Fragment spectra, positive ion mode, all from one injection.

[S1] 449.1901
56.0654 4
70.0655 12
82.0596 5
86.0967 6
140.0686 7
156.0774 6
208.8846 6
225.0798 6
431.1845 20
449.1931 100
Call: By mass alone: 86.0967 C5H12N+, 70.0655 C4H8N+. Commonly read as 86.0967 (leucine or isoleucine immonium), 70.0655 (proline immonium), though other structures fit. Retention time: 2.0 min.

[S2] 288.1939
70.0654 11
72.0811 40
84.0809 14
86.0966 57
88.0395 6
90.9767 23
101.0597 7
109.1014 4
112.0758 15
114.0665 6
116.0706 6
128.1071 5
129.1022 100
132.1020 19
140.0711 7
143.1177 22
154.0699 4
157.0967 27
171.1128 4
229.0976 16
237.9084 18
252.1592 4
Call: By mass alone: 140.0711 C7H10NO2+, 132.1020 C6H14NO2+, 116.0706 C5H10NO2+, 112.0758 C6H10NO+, 101.0597 C5H9O2+, 88.0395 C3H6NO2+, 86.0966 C5H12N+, 84.0809 C5H10N+, 72.0811 C4H10N+, 70.0654 C4H8N+. Commonly read as 86.0966 (leucine or isoleucine immonium), though other structures fit. Retention time: 2.1 min.

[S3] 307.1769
60.0561 4
70.0655 11 C4H8N+
72.0559 20
72.0811 2 C4H10N+
84.0810 9 C5H10N+
86.0966 4 C5H12N+
96.0446 2 C5H6NO+
116.0708 11 C5H10NO2+
131.0860 3 C10H11+
132.0658 2 C5H10NO3+
143.0859 9 C11H11+
160.1124 18 C11H14N+
174.1153 3 C11H14N2+•
187.1230 3 C12H15N2+
189.0913 9 C12H13O2+
191.1428 3 C13H19O+
202.1362 6
206.1180 7 C12H16NO2+
228.1573 3
231.1122 3 C13H15N2O2+ loss of C2H8N2O
290.1482 7
307.1756 100 C15H23N4O3+ precursor
Call: C15H23N4O3+; most likely C15H22N4O3 as [M+H]+. No structure assigned. Retention time: 2.2 min.

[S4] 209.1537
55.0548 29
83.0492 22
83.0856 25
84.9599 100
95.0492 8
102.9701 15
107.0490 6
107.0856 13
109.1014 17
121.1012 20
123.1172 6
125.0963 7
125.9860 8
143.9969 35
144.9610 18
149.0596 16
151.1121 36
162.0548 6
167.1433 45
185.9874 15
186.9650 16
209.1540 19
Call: Ion formula C13H21O2+; adduct and structure open. Retention time: 2.1 min.

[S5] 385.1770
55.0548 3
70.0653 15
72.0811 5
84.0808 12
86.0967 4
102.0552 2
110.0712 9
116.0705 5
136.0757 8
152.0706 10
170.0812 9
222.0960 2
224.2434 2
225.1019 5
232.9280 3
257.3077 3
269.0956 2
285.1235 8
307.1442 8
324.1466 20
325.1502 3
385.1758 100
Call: By mass alone: 170.0812 C8H12NO3+, 152.0706 C8H10NO2+, 136.0757 C8H10NO+, 116.0705 C5H10NO2+, 110.0712 C5H8N3+, 102.0552 C4H8NO2+, 86.0967 C5H12N+, 84.0808 C5H10N+, 72.0811 C4H10N+, 70.0653 C4H8N+, 55.0548 C4H7+. Commonly read as 136.0757 (tyrosine immonium), 110.0712 (histidine immonium), 86.0967 (leucine or isoleucine immonium), though other structures fit. Retention time: 2.2 min.

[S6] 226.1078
55.0548 7 C4H7+
67.9768 2
70.0655 5 C4H8N+
84.0808 7 C5H10N+
84.9598 17
86.0966 4 C5H12N+
90.9769 4
101.0596 17 C5H9O2+
112.0393 12 C5H6NO2+
117.9796 3
126.0546 36 C6H8NO2+
143.9965 6
149.0959 5 C10H13O+ loss of CH3NO3
161.9696 3
162.0076 20
163.0034 4
167.1068 7 C10H15O2+ loss of CHNO2
180.0769 12
184.9698 23
203.9383 5
226.1077 100 C11H16NO4+ precursor
Call: Ion formula probably C11H16NO4+. Retention time: 2.1 min.

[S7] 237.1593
55.0548 3 C4H7+
55.9349 4
84.0809 16 C5H10N+
86.0966 3 C5H12N+
90.9769 3
101.0600 3 C5H9O2+
105.1076 2
136.1125 11 C9H14N+
137.1064 2 C8H13N2+
149.0589 3 C9H9O2+ loss of C4H12N2
183.9121 4
201.9223 5
203.9384 5
213.9226 24
219.0659 3
219.1499 11 C13H19N2O+ loss of H2O
220.1341 4 C13H18NO2+ loss of NH3
231.9354 3
237.1599 100 C13H21N2O2+ precursor
Call: Ion formula probably C13H21N2O2+. Retention time: 2.1 min.

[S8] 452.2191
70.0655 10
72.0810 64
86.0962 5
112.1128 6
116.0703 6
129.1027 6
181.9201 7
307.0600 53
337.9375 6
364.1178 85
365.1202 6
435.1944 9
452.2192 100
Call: Losses from the precursor: NH3 to 435.1944. By mass alone: 129.1027 C6H13N2O+, 116.0703 C5H10NO2+, 112.1128 C7H14N+, 86.0962 C5H12N+, 72.0810 C4H10N+, 70.0655 C4H8N+. Formula candidates: C25H30N3O5+ 0.27. Retention time: 2.1 min.

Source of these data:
Sample origin: Mus musculus
Acquired on: Q Exactive
Preparation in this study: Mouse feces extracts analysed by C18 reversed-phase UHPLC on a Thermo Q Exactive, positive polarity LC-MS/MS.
Material: feces
Genotype: wild type
Medium: normal chow diet
Data set: SEED - Fpr1
